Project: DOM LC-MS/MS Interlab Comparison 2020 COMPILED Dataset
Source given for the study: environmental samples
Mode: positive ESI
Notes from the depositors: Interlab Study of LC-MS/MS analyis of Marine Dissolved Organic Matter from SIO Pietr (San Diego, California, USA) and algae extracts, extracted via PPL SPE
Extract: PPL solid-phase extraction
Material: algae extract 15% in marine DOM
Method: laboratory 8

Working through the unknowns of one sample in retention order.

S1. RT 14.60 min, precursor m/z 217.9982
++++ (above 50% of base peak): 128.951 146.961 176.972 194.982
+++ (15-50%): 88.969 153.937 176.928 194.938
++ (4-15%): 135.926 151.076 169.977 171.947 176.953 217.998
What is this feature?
Likely inorganic or metal-containing ion. Estimated probability 0.80.

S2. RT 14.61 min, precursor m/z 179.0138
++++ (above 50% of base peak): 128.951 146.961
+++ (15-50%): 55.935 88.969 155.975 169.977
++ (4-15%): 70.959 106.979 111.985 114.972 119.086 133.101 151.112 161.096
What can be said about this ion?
Likely inorganic or metal-containing ion. Estimated probability 0.80.

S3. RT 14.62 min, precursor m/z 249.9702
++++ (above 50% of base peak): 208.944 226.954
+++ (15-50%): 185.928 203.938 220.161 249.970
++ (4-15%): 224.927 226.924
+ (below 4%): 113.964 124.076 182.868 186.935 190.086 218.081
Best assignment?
Likely inorganic or metal-containing ion. Estimated probability 0.80.

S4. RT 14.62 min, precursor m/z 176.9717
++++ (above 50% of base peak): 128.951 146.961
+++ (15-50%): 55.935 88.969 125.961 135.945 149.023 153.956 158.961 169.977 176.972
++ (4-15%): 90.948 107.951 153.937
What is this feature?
Likely inorganic or metal-containing ion. Estimated probability 0.80.

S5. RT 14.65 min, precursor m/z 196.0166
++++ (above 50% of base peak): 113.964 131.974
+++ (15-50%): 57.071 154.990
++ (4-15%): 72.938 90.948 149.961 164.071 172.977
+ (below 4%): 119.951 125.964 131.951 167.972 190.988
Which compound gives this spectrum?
Likely inorganic or metal-containing ion. Estimated probability 0.80.

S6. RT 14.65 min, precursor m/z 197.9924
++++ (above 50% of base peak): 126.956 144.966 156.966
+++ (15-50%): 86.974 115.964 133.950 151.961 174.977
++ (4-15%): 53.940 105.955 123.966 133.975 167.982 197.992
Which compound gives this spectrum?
Likely inorganic or metal-containing ion. Estimated probability 0.80.

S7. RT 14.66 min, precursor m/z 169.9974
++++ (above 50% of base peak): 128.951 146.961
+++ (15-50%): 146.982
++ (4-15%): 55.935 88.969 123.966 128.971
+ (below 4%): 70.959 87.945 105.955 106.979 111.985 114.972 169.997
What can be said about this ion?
Likely inorganic or metal-containing ion. Estimated probability 0.80.

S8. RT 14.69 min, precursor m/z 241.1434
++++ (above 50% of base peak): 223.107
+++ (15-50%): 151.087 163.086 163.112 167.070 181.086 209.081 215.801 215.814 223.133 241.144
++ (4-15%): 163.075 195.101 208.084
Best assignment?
C13H21O4+; most likely C13H20O4 as [M+H]+. No structure assigned. Some main peaks are unassigned, so the spectrum may be mixed.

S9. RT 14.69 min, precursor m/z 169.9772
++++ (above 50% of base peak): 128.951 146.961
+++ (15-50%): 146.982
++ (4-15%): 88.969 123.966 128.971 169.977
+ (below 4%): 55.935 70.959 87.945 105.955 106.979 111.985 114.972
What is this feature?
Likely inorganic or metal-containing ion. Estimated probability 0.80.

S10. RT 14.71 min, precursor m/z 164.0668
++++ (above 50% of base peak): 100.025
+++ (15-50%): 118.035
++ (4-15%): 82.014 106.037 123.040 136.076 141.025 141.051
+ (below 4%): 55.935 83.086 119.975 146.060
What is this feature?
Likely magnesium adduct ion: MgC6H10N3O+. Estimated probability 0.56.

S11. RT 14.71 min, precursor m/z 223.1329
++++ (above 50% of base peak): 149.023 223.133 [C13H19O3+ precursor]
+++ (15-50%): 107.086 [C8H11+ (loss of C5H8O3)] 121.101 [C9H13+ (loss of C4H6O3)] 135.080 [C9H11O+ (loss of C4H8O2)] 149.060 [C9H9O2+ (loss of C4H10O)] 163.075 [C10H11O2+ (loss of C3H8O)] 163.112 [C11H15O+ (loss of C2H4O2)] 177.055 177.091 [C11H13O2+ (loss of C2H6O)] 177.127 [C12H17O+ (loss of CH2O2)] 199.997 205.123 [C13H17O2+ (loss of H2O)] 220.932
Annotation?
C13H19O3+; most likely C13H18O3 as [M+H]+. No structure assigned. Estimated probability 0.73.

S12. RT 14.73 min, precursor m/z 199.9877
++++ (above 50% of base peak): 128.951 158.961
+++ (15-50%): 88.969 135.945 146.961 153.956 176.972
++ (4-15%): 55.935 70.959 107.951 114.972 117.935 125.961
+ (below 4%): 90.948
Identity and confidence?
Likely inorganic or metal-containing ion. Estimated probability 0.80.

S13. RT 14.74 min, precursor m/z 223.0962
++++ (above 50% of base peak): 149.023 [C8H5O3+ (loss of C4H10O)] 205.122 223.096 [C12H15O4+ precursor]
+++ (15-50%): 107.086 [C8H11+ (loss of C4H4O4)] 135.081 [C9H11O+ (loss of C3H4O3)] 149.060 [C9H9O2+ (loss of C3H6O2)] 149.096 [C10H13O+ (loss of C2H2O3)] 163.075 [C10H11O2+ (loss of C2H4O2)] 163.112 177.055 [C10H9O3+ (loss of C2H6O)] 177.091 [C11H13O2+ (loss of CH2O2)] 177.127 191.071 [C11H11O3+ (loss of CH4O)] 199.996
What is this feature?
Tentatively Diethyl phthalate, CCOC(=O)c1ccccc1C(=O)OCC or a related isomer (C12H14O4, [M+H]+). Estimated probability 0.59.
Ranked candidates for C12H14O4 [M+H]+: Diethyl phthalate, CCOC(=O)c1ccccc1C(=O)OCC (0.35); not listed (0.65)

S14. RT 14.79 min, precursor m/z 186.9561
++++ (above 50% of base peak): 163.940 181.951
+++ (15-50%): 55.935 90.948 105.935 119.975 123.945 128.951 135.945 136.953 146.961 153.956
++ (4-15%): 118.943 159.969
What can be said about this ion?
Likely inorganic or metal-containing ion. Estimated probability 0.80.

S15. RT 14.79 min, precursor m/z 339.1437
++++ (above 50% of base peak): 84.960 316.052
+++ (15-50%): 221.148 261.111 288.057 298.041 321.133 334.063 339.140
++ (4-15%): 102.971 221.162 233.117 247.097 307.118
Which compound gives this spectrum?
Ion formula probably C17H23O7+. The call may need more than this one scan. Some main peaks are unassigned, so the spectrum may be mixed.

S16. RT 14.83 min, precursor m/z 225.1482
++++ (above 50% of base peak): 165.091 [C10H13O2+ (loss of C3H8O)] 179.107 [C11H15O2+ (loss of C2H6O)] 207.138 [C13H19O2+ (loss of H2O)] 225.148 [C13H21O3+ precursor]
+++ (15-50%): 109.065 [C7H9O+ (loss of C6H12O2)] 109.102 [C8H13+ (loss of C5H8O3)] 119.086 [C9H11+ (loss of C4H10O3)] 147.117 [C11H15+ (loss of C2H6O3)] 151.075 [C9H11O2+ (loss of C4H10O)] 165.128 [C11H17O+ (loss of C2H4O2)] 193.087 193.122 [C12H17O2+ (loss of CH4O)] 207.102 218.807
Identity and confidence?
C13H21O3+; most likely C13H20O3 as [M+H]+. No structure assigned. Estimated probability 0.78.

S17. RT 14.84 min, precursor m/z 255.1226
++++ (above 50% of base peak): 195.102 [C11H15O3+ (loss of C2H4O2)] 213.923 231.995 250.006
+++ (15-50%): 141.000 158.027 177.091 [C11H13O2+ (loss of C2H6O3)] 209.117 [C12H17O3+ (loss of CH2O2)] 214.090 223.097 [C12H15O4+ (loss of CH4O)] 231.933 236.938 237.112 [C13H17O4+ (loss of H2O)] 255.122 [C13H19O5+ precursor]
What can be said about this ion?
Ion formula C13H19O5+; adduct and structure open. Another ion of the same compound would help confirm this. Estimated probability 0.97.

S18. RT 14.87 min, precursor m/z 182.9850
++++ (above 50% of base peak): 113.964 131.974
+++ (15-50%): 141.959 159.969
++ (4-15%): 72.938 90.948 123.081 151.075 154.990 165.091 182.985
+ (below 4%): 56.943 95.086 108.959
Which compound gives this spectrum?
Likely inorganic or metal-containing ion. Estimated probability 0.80.

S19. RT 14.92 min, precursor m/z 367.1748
++++ (above 50% of base peak): 181.086 [C10H13O3+ (loss of C9H14O4)] 201.091 [C13H13O2+ (loss of C6H14O5)] 215.106 [C14H15O2+ (loss of C5H12O5)] 229.086 229.123 [C15H17O2+ (loss of C4H10O5)] 247.097 [C14H15O4+ (loss of C5H12O3)] 257.117 [C16H17O3+ (loss of C3H10O4)] 275.091 289.107 [C16H17O5+ (loss of C3H10O2)] 289.143 [C17H21O4+ (loss of C2H6O3)] 317.139 [C18H21O5+ (loss of CH6O2)] 335.149 349.164 [C19H25O6+ (loss of H2O)] 367.174 [C19H27O7+ precursor]
Best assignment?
C19H27O7+; most likely C19H26O7 as [M+H]+. No structure assigned. Estimated probability 0.83.

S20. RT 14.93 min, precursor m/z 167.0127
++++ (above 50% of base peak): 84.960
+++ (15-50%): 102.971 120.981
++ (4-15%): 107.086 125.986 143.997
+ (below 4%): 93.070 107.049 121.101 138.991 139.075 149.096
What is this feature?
Likely inorganic or metal-containing ion. Estimated probability 0.80.

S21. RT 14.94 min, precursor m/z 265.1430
++++ (above 50% of base peak): 218.808 265.143 [C15H21O4+ precursor]
+++ (15-50%): 133.102 [C10H13+ (loss of C5H8O4)] 163.076 [C10H11O2+ (loss of C5H10O2)] 177.091 [C11H13O2+ (loss of C4H8O2)] 187.112 [C13H15O+ (loss of C2H6O3)] 205.086 [C12H13O3+ (loss of C3H8O)] 205.122 [C13H17O2+ (loss of C2H4O2)] 219.138 [C14H19O2+ (loss of CH2O2)] 229.123 [C15H17O2+ (loss of 2 H2O)] 233.081 233.117 [C14H17O3+ (loss of CH4O)] 247.133 [C15H19O3+ (loss of H2O)]
++ (4-15%): 81.071 [C6H9+ (loss of C9H12O4)]
Annotation?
Ion formula C15H21O4+; adduct and structure open. Estimated probability 1.00.

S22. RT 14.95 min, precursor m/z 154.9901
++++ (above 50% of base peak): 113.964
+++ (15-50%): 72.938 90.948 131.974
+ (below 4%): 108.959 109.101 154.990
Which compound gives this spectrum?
Likely inorganic or metal-containing ion. Estimated probability 0.80.

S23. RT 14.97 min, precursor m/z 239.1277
++++ (above 50% of base peak): 217.113 239.127 [C13H19O4+ precursor]
+++ (15-50%): 89.060 [C4H9O2+ (loss of C9H10O2)] 109.065 [C7H9O+ (loss of C6H10O3)] 123.081 [C8H11O+ (loss of C5H8O3)] 133.101 [C10H13+ (loss of C3H6O4)] 163.075 [C10H11O2+ (loss of C3H8O2)] 175.112 [C12H15O+ (loss of CH2O2 + H2O)] 179.070 [C10H11O3+ (loss of C3H8O)] 179.107 [C11H15O2+ (loss of C2H4O2)] 193.122 [C12H17O2+ (loss of CH2O2)] 207.102 [C12H15O3+ (loss of CH4O)] 221.117 [C13H17O3+ (loss of H2O)] 221.154
Best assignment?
C13H19O4+; most likely C13H18O4 as [M+H]+. No structure assigned. Estimated probability 0.91.

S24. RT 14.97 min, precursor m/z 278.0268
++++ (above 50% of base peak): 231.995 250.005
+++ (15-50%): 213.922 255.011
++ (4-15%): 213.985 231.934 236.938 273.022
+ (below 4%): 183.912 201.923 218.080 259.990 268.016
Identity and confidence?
Likely metal adduct ion. Estimated probability 0.59.

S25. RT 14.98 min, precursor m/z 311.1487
++++ (above 50% of base peak): 125.006
+++ (15-50%): 177.091 [C11H13O2+ (loss of C5H10O4)] 187.112 [C13H15O+ (loss of C3H8O5)] 191.107 [C12H15O2+ (loss of C4H8O4)] 205.086 [C12H13O3+ (loss of C4H10O3)] 205.122 [C13H17O2+ (loss of C3H6O4)] 219.101 [C13H15O3+ (loss of C3H8O3)] 220.942 233.117 [C14H17O3+ (loss of C2H6O3)] 251.128 [C14H19O4+ (loss of C2H4O2)] 261.112 [C15H17O4+ (loss of CH6O2)] 287.963 293.138 311.148 [C16H23O6+ precursor]
What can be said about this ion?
C16H23O6+; most likely C16H22O6 as [M+H]+. No structure assigned. Estimated probability 0.84.

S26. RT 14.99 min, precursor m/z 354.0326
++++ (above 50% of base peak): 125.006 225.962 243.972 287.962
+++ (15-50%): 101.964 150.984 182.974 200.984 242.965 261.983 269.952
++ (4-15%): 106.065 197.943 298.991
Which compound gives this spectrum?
Likely inorganic or metal-containing ion. Estimated probability 0.80.

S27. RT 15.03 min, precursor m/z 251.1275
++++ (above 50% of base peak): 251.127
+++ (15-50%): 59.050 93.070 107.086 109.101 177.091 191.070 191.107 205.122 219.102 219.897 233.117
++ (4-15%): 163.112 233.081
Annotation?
Losses from the precursor: H2O to 233.117, CH4O to 219.102, CH2O2 to 205.122, C2H4O2 to 191.107. Fragments with one fitting formula: 163.112 C11H15O+, 109.101 C8H13+, 107.086 C8H11+, 93.070 C7H9+. No formula scored well. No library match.

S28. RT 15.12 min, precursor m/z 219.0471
++++ (above 50% of base peak): 141.001 [C6H5O2S+ (loss of C6H6)] 219.047 [C12H11O2S+ precursor]
+++ (15-50%): 95.050 [C6H7O+ (loss of C6H4OS)] 216.139
++ (4-15%): 53.039 [C4H5+ (loss of C8H6O2S)] 105.045 159.080 [C11H11O+ (loss of COS)] 159.117 172.952 173.096 177.967 191.107 201.091 216.126
Best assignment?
Tentatively Diphenylsulfone, O=S(=O)(c1ccccc1)c1ccccc1 (C12H10O2S, [M+H]+). Class: Benzene and substituted derivatives. Estimated probability 0.64.
Ranked candidates for C12H10O2S [M+H]+: Diphenylsulfone, O=S(=O)(c1ccccc1)c1ccccc1 (0.64); not listed (0.36)

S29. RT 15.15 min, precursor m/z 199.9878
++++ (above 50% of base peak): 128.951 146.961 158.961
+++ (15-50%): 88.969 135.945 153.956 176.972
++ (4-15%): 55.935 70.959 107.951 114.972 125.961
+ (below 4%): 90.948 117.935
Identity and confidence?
Likely inorganic or metal-containing ion. Estimated probability 0.80.
